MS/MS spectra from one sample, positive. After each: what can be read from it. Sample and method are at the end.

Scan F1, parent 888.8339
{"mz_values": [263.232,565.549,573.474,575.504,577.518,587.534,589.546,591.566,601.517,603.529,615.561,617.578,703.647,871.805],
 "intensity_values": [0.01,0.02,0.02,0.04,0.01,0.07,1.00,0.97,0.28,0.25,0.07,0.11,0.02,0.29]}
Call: Losses from the precursor: NH3 to 871.805. Ion formula probably C57H110NO5+. This scan alone may not settle the call. Eluted at 11.0 min.

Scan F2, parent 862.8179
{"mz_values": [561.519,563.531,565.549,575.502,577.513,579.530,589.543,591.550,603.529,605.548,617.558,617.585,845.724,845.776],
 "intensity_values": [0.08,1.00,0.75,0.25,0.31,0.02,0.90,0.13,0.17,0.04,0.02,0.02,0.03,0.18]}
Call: Ion formula C55H108NO5+; adduct and structure open. This scan alone may not settle the call. Eluted at 11.0 min.

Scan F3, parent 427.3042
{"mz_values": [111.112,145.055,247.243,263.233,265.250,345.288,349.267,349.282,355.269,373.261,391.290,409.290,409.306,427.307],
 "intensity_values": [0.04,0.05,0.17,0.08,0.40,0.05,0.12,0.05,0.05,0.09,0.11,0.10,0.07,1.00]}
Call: Losses from the precursor: C6H10O5 to 265.250, C6H12O6 to 247.243. Ion formula probably C24H43O6+. Eluted at 10.0 min.

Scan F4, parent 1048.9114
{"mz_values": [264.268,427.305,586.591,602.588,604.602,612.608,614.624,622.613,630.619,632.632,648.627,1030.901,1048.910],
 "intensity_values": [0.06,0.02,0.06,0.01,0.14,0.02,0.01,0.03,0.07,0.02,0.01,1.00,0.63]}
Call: Losses from the precursor: H2O to 1030.901. Fragments: 1030.901 C64H120NO8+, 630.619 C42H80NO2+, 604.602 C40H78NO2+, 264.268 C18H34N+. Ion formula probably C64H122NO9+. Likely class: Sphingolipids. (p = 0.89). Eluted at 9.9 min.

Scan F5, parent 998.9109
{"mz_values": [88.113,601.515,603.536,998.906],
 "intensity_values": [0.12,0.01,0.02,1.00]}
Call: Fragment formulas: 603.536 C39H71O4+, 601.515 C39H69O4+. Ion formula probably C64H120NO6+. (p = 0.68). Eluted at 10.8 min.

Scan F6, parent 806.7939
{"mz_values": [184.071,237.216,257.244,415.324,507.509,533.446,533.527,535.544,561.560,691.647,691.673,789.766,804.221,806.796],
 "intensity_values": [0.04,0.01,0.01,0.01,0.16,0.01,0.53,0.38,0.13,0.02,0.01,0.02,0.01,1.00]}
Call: Assigned ions: 535.544 C36H71O2+, 533.527 C36H69O2+, 507.509 C34H67O2+. Ion formula probably C52H104NO4+. (p = 0.62). Eluted at 11.1 min.

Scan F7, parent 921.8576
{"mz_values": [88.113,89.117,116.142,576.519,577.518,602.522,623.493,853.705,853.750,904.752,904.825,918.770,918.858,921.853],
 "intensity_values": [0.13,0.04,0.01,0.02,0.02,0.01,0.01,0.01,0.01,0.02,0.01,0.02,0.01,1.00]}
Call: Ion formula probably C57H113N2O6+. Another ion of the same compound would help confirm this. (p = 0.73). Eluted at 10.4 min.

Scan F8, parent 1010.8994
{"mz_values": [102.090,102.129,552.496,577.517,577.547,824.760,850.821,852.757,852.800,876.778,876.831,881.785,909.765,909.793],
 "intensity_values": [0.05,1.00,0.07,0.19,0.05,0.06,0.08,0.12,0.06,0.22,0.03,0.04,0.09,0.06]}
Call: Ion formula probably C65H118NO6+. The selected precursor is its M+2 isotope peak. (p = 0.56). Eluted at 10.5 min.

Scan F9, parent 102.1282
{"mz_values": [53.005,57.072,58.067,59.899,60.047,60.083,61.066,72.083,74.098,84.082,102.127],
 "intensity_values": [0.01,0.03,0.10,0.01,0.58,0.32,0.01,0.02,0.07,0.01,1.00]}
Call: Losses from the precursor: C2H4 to 74.098. Ion formula probably C6H16N+. Eluted at 11.2 min.

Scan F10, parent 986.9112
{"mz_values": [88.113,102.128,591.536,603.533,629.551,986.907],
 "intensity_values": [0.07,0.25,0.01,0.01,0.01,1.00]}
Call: Ion formula probably C63H120NO6+. Likely class: Glycerolipids. (p = 0.80). Eluted at 10.7 min.

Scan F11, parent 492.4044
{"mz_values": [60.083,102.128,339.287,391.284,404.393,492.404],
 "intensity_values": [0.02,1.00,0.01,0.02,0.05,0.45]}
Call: Ion formula probably C30H54NO4+. (p = 0.74). Eluted at 10.7 min.

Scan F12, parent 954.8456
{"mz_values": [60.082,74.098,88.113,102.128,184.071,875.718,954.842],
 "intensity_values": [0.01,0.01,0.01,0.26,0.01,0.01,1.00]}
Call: Ion formula probably C61H112NO6+. This scan alone may not settle the call. (p = 0.89). Eluted at 10.1 min.

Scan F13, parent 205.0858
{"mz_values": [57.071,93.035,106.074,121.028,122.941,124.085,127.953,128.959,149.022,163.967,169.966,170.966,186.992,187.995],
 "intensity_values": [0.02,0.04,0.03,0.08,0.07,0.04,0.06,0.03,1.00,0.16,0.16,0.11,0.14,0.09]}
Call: Assigned ions: 149.022 C8H5O3+, 121.028 C7H5O2+. Likely Monobutyl phthalate, CCCCOC(=O)c1ccccc1C(=O)O or a close isomer (C12H14O4, [M+H-H2O]+). Likely class: Benzene and substituted derivatives. (p = 0.82). Eluted at 10.8 min.
Ranked candidates for C12H14O4 [M+H-H2O]+: Monobutyl phthalate, CCCCOC(=O)c1ccccc1C(=O)O (39%); something else (61%)

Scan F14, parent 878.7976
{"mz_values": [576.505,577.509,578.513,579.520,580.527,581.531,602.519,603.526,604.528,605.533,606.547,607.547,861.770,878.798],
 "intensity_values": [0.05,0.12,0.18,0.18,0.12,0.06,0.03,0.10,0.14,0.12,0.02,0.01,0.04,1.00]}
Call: Losses from the precursor: NH3 to 861.770. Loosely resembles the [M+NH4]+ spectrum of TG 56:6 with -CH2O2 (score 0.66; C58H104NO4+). Eluted at 10.4 min.

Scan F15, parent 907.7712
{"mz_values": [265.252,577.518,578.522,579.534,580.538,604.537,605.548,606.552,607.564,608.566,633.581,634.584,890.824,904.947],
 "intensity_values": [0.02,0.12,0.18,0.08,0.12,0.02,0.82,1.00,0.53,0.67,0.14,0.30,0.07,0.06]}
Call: Ion formula probably C57H104NaO6+. This spectrum alone may not be enough to confirm it. (p = 0.65). Eluted at 11.0 min.

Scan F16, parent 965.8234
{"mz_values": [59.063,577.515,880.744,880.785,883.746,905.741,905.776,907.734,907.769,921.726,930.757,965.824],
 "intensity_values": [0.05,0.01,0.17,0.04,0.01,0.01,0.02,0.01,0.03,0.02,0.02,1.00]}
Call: Ion formula probably C61H109N2O6+. Another ion of the same compound would help confirm this. Eluted at 10.4 min.

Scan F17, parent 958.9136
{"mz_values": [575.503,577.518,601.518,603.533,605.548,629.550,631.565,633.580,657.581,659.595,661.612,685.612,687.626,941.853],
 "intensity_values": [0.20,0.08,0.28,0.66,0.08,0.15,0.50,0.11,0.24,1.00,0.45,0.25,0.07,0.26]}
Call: Ion formula probably C62H120NO5+. Another ion of the same compound would help confirm this. (p = 0.56). Eluted at 11.1 min.

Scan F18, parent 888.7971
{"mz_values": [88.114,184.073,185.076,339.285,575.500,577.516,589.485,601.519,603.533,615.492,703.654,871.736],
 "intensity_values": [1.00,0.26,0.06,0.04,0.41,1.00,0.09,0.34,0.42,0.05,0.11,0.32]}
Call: Peaks explained: 703.654 C46H87O4+, 603.533 C39H71O4+, 601.519 C39H69O4+, 589.485 C37H65O5+, 577.516 C37H69O4+, 575.500 C37H67O4+. Ion formula C56H106NO6+; adduct and structure open. Likely class: Glycerolipids. (p = 0.95). Eluted at 9.9 min.

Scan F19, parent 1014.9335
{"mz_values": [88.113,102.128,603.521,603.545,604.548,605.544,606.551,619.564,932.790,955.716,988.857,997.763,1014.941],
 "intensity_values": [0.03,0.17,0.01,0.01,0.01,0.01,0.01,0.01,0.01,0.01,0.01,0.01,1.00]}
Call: Ion formula probably C65H124NO6+. This scan alone may not settle the call. (p = 0.73). Eluted at 10.9 min.

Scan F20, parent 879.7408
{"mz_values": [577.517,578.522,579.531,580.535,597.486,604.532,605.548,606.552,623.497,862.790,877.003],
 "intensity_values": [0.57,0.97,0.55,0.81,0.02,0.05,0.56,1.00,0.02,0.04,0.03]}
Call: Ion formula probably C55H100NaO6+. This spectrum alone may not be enough to confirm it. (p = 0.69). Eluted at 11.0 min.

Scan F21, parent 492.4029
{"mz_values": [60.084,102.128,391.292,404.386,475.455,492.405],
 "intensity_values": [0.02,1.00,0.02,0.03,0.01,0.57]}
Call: Ion formula probably C30H54NO4+. (p = 0.74). Eluted at 11.1 min.

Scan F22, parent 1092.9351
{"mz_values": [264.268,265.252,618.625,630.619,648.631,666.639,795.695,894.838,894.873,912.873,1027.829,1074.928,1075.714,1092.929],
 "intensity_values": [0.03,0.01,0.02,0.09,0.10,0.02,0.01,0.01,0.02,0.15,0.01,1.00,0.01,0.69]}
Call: Losses from the precursor: H2O to 1074.928, C6H12O6 to 912.873. Main product ions: 1074.928 C66H124NO9+, 912.873 C60H114NO4+, 648.631 C42H82NO3+. C66H126NO10+; most likely C66H125NO10 as [M+H]+. No structure assigned. Likely class: Sphingolipids. (p = 0.97). Eluted at 10.1 min.
Ranked candidates for C66H125NO10 [M+H]+: CCCCCCC=CCCCCCCCCCC(=O)OC1C(OCC(NC(=O)C(O)CCCCCCCCCCCCCCCCCCCCCC)C(O)C=CCCCCCCCCCCCCC)OC(CO)C(O)C1O (15%); something else (85%)

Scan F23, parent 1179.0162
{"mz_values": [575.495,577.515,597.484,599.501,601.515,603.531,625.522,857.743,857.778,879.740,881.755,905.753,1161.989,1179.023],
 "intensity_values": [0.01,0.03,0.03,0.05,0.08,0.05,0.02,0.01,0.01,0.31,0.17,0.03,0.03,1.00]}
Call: Losses from the precursor: NH3 to 1161.989. Fragments: 905.753 C59H101O6+, 881.755 C57H101O6+, 879.740 C57H99O6+. Ion formula probably C75H136NO8+. (p = 0.66). Eluted at 11.1 min.
Ranked candidates for C75H132O8 [M+NH4]+: CCC=CCC=CCC=CCCCCCCCC(=O)OC(COC(=O)CCCCCCCC=CCC=CCCCCC)COC(=O)CCCCCC(CCCCCCCCCCC)OC(=O)CCCCCCCC=CCCCCCCCC (in silico) (11%); something else (89%)

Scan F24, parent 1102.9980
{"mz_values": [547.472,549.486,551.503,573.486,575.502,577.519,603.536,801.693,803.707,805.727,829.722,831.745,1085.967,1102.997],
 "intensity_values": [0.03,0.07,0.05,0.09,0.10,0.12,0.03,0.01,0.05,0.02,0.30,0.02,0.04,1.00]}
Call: Losses from the precursor: NH3 to 1085.967. Peaks explained: 1085.967 C69H129O8+, 831.745 C53H99O6+, 829.722 C53H97O6+, 805.727 C51H97O6+, 803.707 C51H95O6+, 801.693 C51H93O6+. Ion formula probably C69H132NO8+. Eluted at 11.2 min.

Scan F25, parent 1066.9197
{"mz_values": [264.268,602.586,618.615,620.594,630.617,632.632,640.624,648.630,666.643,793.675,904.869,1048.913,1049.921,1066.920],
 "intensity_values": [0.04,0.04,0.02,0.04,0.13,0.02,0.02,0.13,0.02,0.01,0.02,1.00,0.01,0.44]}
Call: Losses from the precursor: H2O to 1048.913. Tentatively CCCCCCCCCCCC=CC(O)C(COC1OC(CO)C(O)C(O)C1OC(=O)CCCCCCCCCCCCCCC)NC(=O)C(O)CCCCCCCCCCCCCCCCCCCCCCCC or a related isomer (C64H123NO10, [M+H]+). Likely class: Sphingolipids. (p = 0.53). Eluted at 10.0 min.

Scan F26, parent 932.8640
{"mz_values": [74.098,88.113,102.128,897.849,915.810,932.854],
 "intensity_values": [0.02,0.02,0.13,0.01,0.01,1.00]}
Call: Ion formula probably C59H114NO6+. (p = 0.80). Eluted at 10.4 min.

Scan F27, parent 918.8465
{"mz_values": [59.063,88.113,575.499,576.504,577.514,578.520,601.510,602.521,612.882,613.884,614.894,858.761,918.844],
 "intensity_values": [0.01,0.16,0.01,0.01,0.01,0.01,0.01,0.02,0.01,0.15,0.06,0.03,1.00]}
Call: Main product ions: 577.514 C37H69O4+, 575.499 C37H67O4+. Ion formula probably C58H112NO6+. Eluted at 10.4 min.

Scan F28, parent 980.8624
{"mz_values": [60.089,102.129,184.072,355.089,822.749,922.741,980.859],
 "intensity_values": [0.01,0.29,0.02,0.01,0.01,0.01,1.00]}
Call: Ion formula probably C63H114NO6+. This scan alone may not settle the call. Eluted at 10.1 min.

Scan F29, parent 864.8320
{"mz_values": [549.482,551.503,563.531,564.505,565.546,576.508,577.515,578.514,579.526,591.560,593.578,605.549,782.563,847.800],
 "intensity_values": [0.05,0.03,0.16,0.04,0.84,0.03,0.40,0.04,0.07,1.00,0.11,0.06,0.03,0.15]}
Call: Ion formula probably C55H110NO5+. This scan alone may not settle the call. Eluted at 11.3 min.

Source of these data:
Source: Mus musculus
Strain: C57BL/6
Material: sciatic nerve
Time: 24 weeks of age
Treatment: high-fat diet plus streptozotocin
Dataset: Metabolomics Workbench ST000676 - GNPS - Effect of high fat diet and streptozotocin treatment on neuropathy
